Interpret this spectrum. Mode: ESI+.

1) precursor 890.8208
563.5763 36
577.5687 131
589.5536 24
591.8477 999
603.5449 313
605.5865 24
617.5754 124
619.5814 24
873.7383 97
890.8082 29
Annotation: Ion formula probably C56H108NO6+. Some main peaks are unassigned, so the spectrum may be mixed. Retention time: 28.4 min.

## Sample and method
Organism or sample type: Homo sapiens
Instrument: LTQ Orbitrap Velos
Preparation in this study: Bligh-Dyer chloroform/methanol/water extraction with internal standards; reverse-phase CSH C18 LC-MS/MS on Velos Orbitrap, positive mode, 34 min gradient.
Time: 48 h
Treatment: viral protein NSP13 plasmid
Material: cells
Strain: HEK293T
Study: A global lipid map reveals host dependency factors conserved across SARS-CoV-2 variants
